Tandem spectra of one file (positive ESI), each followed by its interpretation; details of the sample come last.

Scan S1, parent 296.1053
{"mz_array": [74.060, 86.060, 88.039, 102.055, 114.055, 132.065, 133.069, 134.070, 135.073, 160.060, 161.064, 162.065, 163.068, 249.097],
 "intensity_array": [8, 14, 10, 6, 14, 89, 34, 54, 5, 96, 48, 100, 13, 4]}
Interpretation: Small ions: 132.065 C5H10NO3+, 114.055 C5H8NO2+, 88.039 C3H6NO2+, 86.060 C4H8NO+, 74.060 C3H8NO+. Retention time: 0.4 min.

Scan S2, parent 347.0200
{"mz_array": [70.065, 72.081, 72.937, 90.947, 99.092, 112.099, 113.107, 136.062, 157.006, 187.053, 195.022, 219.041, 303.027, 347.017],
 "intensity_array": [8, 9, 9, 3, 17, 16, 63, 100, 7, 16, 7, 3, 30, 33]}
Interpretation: Small ions: 136.062 C5H6N5+, 113.107 C6H13N2+, 99.092 C5H11N2+, 72.081 C4H10N+, 70.065 C4H8N+. Retention time: 0.5 min.

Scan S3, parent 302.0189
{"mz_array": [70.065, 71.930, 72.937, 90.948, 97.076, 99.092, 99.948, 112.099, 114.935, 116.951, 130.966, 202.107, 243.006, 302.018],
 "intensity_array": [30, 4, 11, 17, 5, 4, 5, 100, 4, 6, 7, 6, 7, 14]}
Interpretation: Small ions: 97.076 C5H9N2+, 70.065 C4H8N+. Retention time: 0.5 min.

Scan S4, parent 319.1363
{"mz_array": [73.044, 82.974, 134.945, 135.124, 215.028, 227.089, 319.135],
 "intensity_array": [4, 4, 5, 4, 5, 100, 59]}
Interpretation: Best ion formula, uncertain: C12H24NaO8+. Retention time: 0.6 min.

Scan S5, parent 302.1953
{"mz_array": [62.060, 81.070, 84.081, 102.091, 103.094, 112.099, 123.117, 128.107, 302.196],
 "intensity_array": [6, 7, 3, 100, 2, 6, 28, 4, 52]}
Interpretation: Peaks explained: 123.117 C9H15+, 102.091 C5H12NO+, 81.070 C6H9+, 62.060 C2H8NO+. Tentatively CC1(C)CC(OC(=O)CCC(=O)O)CC(C)(C)N1CCO (C15H27NO5, [M+H]+). Retention time: 0.7 min.
Chance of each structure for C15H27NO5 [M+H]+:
- CC1(C)CC(OC(=O)CCC(=O)O)CC(C)(C)N1CCO 0.66
- CC1(C)CC(O)CC(C)(C)N1CCOC(=O)CCC(=O)O 0.05
- CCON1C(C)(C)CC(OC(=O)CCC(=O)O)CC1(C)C 0.04
- CC(O)N1C(C)(C)CC(OC(=O)CCC(=O)O)CC1(C)C 0.03
- something else 0.22

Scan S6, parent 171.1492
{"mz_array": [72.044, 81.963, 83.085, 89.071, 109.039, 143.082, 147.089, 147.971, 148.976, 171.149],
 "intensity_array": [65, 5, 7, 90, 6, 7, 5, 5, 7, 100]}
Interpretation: Fragments: 89.071 C3H9N2O+, 83.085 C6H11+, 72.044 C3H6NO+. Ion C9H19N2O+, likely [M+H]+ of C9H18N2O; structure open. Retention time: 0.7 min.
Chance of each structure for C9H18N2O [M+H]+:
- 3-Cyclohexyl-1,1-dimethylurea, CN(C)C(=O)NC1CCCCC1 0.28
- something else 0.72

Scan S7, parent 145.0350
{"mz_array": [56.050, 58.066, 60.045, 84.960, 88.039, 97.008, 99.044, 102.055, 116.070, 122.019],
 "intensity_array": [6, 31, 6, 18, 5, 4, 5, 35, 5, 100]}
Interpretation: Small ions: 88.039 C3H6NO2+. Retention time: 0.7 min.

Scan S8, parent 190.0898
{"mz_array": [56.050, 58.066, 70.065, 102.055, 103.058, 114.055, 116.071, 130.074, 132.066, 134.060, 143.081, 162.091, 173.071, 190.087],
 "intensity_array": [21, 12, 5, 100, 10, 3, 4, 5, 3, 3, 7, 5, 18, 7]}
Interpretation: Best ion formula, uncertain: C8H16NO2S+. This spectrum alone may not be enough to confirm it. Retention time: 0.7 min.

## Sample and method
Species: Mus musculus
Mass spectrometer: Q Exactive
Run details: time: day 64; method: C18 reverse phase, positive mode, Q Exactive; strain: C57BL/6N; treatment: heat-killed Mycobacterium vaccae immunization; social defeat: yes; setting: normal light:dark cycle; material: blood plasma; latitude and longitude as deposited: 40.10 N, 107.25 W
Project: ONR Primary - plasma
